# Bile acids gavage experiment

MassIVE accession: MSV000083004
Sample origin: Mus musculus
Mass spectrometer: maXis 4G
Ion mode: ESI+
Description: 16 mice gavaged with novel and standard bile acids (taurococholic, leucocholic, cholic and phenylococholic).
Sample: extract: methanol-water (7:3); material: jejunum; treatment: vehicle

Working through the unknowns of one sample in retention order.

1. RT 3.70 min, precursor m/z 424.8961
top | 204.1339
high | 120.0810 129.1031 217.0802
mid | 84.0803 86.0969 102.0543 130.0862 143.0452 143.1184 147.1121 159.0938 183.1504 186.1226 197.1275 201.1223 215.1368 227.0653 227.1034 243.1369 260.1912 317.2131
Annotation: Fragments with one fitting formula: 147.1121 C6H15N2O2+, 143.1184 C7H15N2O+, 143.0452 C5H7N2O3+, 120.0810 C8H10N+, 102.0543 C4H8NO2+, 86.0969 C5H12N+, 84.0803 C5H10N+. No formula scored well. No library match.

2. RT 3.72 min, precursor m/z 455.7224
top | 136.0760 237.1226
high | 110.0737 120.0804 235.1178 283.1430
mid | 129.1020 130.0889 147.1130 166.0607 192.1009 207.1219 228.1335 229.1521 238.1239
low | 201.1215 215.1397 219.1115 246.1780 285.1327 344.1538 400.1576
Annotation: Fragments with one fitting formula: 136.0760 C8H10NO+, 120.0804 C8H10N+. No formula scored well. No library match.

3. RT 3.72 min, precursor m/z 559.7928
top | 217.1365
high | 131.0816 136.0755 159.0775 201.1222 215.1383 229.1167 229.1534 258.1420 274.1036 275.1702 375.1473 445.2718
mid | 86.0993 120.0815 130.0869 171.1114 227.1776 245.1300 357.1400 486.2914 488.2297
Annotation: Fragments with one fitting formula: 130.0869 C6H12NO2+, 120.0815 C8H10N+. No formula scored well. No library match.

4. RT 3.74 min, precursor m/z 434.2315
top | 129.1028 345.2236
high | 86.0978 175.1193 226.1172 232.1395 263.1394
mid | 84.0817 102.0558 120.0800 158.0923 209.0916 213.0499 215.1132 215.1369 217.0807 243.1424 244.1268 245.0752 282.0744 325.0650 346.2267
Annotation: Fragments with one fitting formula: 129.1028 C6H13N2O+, 120.0800 C8H10N+. No formula scored well. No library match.

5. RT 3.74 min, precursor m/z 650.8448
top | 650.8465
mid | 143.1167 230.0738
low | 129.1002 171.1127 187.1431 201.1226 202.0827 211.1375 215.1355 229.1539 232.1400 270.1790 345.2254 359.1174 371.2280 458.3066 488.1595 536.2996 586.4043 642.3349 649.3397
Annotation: No formula scored well. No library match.

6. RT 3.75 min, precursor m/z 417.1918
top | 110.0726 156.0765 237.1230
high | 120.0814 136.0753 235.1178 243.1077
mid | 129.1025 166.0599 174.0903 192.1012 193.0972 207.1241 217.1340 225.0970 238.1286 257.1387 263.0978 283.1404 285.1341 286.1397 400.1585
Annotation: Fragments with one fitting formula: 156.0765 C6H10N3O2+, 129.1025 C6H13N2O+, 120.0814 C8H10N+. No formula scored well. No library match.

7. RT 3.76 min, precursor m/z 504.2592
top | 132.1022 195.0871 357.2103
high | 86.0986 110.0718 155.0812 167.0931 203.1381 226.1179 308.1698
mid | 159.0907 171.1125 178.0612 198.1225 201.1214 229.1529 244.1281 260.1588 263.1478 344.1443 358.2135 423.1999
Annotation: Fragments with one fitting formula: 159.0907 C10H11N2+, 132.1022 C6H14NO2+. No formula scored well. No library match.

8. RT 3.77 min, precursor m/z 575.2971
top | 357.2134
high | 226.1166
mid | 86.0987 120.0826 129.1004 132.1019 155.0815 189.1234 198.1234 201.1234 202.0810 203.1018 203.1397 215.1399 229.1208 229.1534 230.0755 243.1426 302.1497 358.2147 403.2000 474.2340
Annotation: Fragments with one fitting formula: 155.0815 C7H11N2O2+, 132.1019 C6H14NO2+. No formula scored well. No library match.

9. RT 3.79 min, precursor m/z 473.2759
top | 120.0814 [C8H10N+]
high | 143.1190 171.1123 [C8H15N2O2+] 229.1528
mid | 110.0738 121.0848 129.1026 [C6H13N2O+] 175.1184 [C6H15N4O2+] 185.0900 200.1416 201.1232 [C9H17N2O3+] 215.1372 217.1340 [C13H17N2O+] 226.1170 228.1327 244.1645 [C11H22N3O3+] 245.1304 263.1397 [C14H19N2O3+] 272.1749 [C16H22N3O+] 298.1747 [C14H24N3O4+ loss of C11H13NO] 314.6907 331.2101
Annotation: Best ion formula, uncertain: C25H37N4O5+. This scan alone may not settle the call.

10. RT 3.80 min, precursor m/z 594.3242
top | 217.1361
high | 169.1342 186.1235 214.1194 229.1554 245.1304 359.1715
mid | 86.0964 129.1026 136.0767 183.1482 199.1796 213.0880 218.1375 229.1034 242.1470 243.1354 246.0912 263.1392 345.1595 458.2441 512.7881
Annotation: Fragments with one fitting formula: 169.1342 C9H17N2O+, 129.1026 C6H13N2O+, 86.0964 C5H12N+. No formula scored well. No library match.

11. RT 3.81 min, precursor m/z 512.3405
top | 171.1119 [C8H15N2O2+]
high | 143.1174 [C7H15N2O+] 284.1940 [C9H26N5O5+]
mid | 86.0984 116.0719 120.0803 [C8H10N+] 129.1013 [C6H13N2O+] 136.0760 [C8H10NO+] 141.1014 [C7H13N2O+] 172.1165 175.1157 199.1785 229.1556 [C11H21N2O3+] 239.1750 [C13H23N2O2+] 285.1978 370.2733 388.2851 495.2856
low | 157.1327 [C8H17N2O+] 169.0967 [C8H13N2O2+] 173.1295 227.1744 [C12H23N2O2+]
Annotation: Ion C25H46N5O6+, likely [M+H]+ of C25H45N5O6; structure open.

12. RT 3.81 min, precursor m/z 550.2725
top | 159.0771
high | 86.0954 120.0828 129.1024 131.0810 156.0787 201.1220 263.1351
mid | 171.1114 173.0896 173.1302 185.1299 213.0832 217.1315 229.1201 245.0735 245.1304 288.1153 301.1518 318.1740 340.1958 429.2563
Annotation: Fragments with one fitting formula: 131.0810 C5H11N2O2+, 129.1024 C6H13N2O+. No formula scored well. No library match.

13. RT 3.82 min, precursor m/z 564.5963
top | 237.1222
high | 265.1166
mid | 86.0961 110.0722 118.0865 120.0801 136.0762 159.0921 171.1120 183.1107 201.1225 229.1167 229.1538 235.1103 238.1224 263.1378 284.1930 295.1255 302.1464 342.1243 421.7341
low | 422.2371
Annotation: Fragments with one fitting formula: 136.0762 C8H10NO+, 120.0801 C8H10N+, 118.0865 C5H12NO2+, 86.0961 C5H12N+. No formula scored well. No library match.

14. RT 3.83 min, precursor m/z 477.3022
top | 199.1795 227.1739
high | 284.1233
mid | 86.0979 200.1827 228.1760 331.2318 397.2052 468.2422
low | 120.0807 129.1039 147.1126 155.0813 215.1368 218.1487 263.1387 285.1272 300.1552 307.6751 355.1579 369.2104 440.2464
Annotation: Fragments with one fitting formula: 147.1126 C6H15N2O2+, 120.0807 C8H10N+. No formula scored well. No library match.

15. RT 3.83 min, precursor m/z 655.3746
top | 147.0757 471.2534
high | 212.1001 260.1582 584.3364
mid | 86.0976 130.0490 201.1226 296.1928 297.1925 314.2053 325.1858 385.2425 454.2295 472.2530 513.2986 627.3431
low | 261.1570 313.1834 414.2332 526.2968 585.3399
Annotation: Fragments with one fitting formula: 147.0757 C5H11N2O3+, 130.0490 C5H8NO3+. No formula scored well. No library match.

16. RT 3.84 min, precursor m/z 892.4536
top | 531.2552
mid | 284.1385 [C16H18N3O2+] 385.1851 532.2573 694.3193 892.4525 [precursor]
low | 136.0746 199.1426 248.1236 [C9H18N3O5+] 256.1415 367.1714 386.1872 388.1889 434.1980 447.2040 513.2409 513.2932 514.2432 533.2601 645.3358 695.3214 746.3885
Annotation: [M+H]+ of C44H61N9O11; probably CC(C)C(N)C(=O)NC(C(=O)NC(Cc1ccc(O)cc1)C(=O)N1CCCC1C(=O)NC(Cc1c[nH]c2ccccc12)C(=O)NC(C(=O)NC(CCC(N)=O)C(=O)O)C(C)O)C(C)C or a near isomer. Class: Polypeptides.
Possible structures for C44H61N9O11 [M+H]+ (probability): CC(C)C(N)C(=O)NC(C(=O)NC(Cc1ccc(O)cc1)C(=O)N1CCCC1C(=O)NC(Cc1c[nH]c2ccccc12)C(=O)NC(C(=O)NC(CCC(N)=O)C(=O)O)C(C)O)C(C)C: 76%; something else: 24%

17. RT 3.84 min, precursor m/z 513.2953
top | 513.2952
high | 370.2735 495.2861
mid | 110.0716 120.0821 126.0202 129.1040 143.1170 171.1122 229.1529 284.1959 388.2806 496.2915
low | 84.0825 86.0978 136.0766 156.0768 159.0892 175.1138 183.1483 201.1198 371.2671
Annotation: Precursor loses H2O to 495.2861. No formula scored well. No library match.

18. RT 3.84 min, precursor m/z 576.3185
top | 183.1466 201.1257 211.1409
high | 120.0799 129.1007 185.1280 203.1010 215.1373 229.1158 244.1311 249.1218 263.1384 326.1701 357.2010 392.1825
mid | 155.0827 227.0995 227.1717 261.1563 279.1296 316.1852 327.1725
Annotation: Fragments with one fitting formula: 120.0799 C8H10N+. No formula scored well. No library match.

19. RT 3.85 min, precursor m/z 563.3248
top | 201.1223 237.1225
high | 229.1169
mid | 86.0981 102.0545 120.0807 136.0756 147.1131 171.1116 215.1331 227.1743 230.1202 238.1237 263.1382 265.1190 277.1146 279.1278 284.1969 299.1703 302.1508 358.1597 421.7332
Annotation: Fragments with one fitting formula: 120.0807 C8H10N+, 102.0545 C4H8NO2+. No formula scored well. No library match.

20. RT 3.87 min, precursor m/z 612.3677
top | 229.1539 [C11H21N2O3+] 285.1537 [C11H25O8+]
high | 172.0707 [C6H10N3O3+]
mid | 86.0982 120.0805 [C8H10N+] 129.1015 [C6H13N2O+] 159.0926 169.1317 197.1260 [C8H15N5O+•] 212.1008 230.1538 [C15H20NO+] 257.1592 286.1553 328.2192 [C11H30N5O6+] 384.2227 [C17H30N5O5+]
low | 144.0775 [C5H10N3O2+] 169.0976 [C8H13N2O2+] 183.1508 187.0861 [C11H11N2O+] 201.1215 213.0887 [C10H9N6+] 242.1476
Annotation: Ion C28H50N7O8+, likely [M+H]+ of C28H49N7O8; structure open.

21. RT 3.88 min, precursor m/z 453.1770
top | 104.0526 [C4H10NS+] 200.0699
high | 110.0724 120.0809 [C8H10N+] 129.1013 [C6H13N2O+] 146.0638 [C6H12NOS+] 175.0868 [C10H11N2O+] 221.0966 [C16H13O+] 228.0461 229.1545 [C11H21N2O3+]
mid | 86.0973 [C5H12N+] 87.0583 116.0708 [C5H10NO2+] 136.0741 [C6H8N4+•] 147.0682 155.0802 159.0939 166.0892 [C6H16NO2S+] 185.0849 [C7H13N4S+] 199.1833 235.1086 [C12H15N2O3+] 246.0756
Annotation: Ion C20H29N4O6S+, likely [M+H]+ of C20H28N4O6S; structure open.
Possible structures for C20H28N4O6S [M+H]+ (probability): CSCCC(NC(C)=O)C(=O)NC(CC(N)=O)C(=O)NC(Cc1ccccc1)C(=O)O (in silico): 23%; something else: 77%

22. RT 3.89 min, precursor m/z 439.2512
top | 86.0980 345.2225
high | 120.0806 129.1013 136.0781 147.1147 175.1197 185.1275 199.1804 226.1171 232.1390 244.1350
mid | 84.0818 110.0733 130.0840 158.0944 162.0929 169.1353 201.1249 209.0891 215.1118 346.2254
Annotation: Fragments with one fitting formula: 120.0806 C8H10N+. No formula scored well. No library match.
